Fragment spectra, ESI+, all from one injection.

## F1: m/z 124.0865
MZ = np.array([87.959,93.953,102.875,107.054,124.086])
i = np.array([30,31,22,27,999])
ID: Ion formula probably C6H10N3+. RT = 591 s

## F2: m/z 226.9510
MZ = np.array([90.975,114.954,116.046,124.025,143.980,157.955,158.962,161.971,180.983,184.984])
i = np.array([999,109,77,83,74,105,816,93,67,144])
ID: Likely inorganic or metal-containing ion. This scan alone may not settle the call. Confidence 0.78. RT = 596 s

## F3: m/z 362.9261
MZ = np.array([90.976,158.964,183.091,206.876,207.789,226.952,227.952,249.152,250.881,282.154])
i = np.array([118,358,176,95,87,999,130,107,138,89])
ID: Likely inorganic or metal-containing ion. This scan alone may not settle the call. Confidence 0.78. RT = 596 s

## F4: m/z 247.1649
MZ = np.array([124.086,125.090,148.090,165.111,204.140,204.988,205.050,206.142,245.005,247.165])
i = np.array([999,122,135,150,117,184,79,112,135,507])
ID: Ion formula probably C12H19N6+. This scan alone may not settle the call. Confidence 0.90. RT = 596 s.
Peak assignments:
  m/z 124.086 C6H10N3+
  m/z 247.165 C12H19N6+ (precursor)

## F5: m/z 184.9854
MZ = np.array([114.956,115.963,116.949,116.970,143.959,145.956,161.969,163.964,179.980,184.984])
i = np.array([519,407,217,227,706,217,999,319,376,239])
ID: Likely inorganic or metal-containing ion. Confidence 0.80. RT = 597 s

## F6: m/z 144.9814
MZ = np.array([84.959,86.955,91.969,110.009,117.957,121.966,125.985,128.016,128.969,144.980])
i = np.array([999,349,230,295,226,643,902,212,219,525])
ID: Likely inorganic or metal-containing ion. This scan alone may not settle the call. Confidence 0.63. RT = 597 s

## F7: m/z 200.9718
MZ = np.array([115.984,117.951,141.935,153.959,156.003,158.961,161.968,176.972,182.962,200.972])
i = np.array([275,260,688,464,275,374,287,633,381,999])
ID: Precursor loses C2H2O to 158.961. RT = 598 s

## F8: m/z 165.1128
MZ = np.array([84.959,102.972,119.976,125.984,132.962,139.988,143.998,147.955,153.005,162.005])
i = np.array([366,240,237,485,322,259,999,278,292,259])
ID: Ion formula probably C8H13N4+. This scan alone may not settle the call. Much of the strong signal is not assigned to this ion. RT = 598 s

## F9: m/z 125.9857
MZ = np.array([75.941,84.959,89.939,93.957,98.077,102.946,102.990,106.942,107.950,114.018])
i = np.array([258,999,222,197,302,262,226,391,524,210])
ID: Probably not a sample metabolite as such: calcium adduct ion, CaC3H4NO2+. This scan alone may not settle the call. Confidence 0.67. RT = 599 s

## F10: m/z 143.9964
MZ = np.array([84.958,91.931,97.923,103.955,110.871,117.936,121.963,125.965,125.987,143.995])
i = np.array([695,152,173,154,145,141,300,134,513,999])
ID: Likely inorganic or metal-containing ion. This scan alone may not settle the call. Confidence 0.78. RT = 599 s

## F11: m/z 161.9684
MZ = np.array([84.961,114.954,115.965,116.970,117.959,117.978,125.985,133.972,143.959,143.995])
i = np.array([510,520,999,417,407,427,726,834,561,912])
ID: Precursor loses H2O to 143.959, CO2 to 117.978. RT = 599 s

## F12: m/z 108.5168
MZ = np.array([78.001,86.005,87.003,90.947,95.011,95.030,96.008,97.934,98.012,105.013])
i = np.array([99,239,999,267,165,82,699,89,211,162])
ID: Unknown. RT = 600 s

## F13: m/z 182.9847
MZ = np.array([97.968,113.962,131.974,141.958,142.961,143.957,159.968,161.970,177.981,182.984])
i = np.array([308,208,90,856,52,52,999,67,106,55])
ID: Likely inorganic or metal-containing ion. Confidence 0.80. RT = 600 s

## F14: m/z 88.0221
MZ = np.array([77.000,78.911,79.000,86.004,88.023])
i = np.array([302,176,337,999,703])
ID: Ion formula C3H6NS+; adduct and structure open. This scan alone may not settle the call. RT = 601 s

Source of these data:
Species named by the depositors: Homo sapiens
MS platform: maXis
Sample metadata: method: UPLC-Q-TOF maXis positive mode; material: personal beauty product
Data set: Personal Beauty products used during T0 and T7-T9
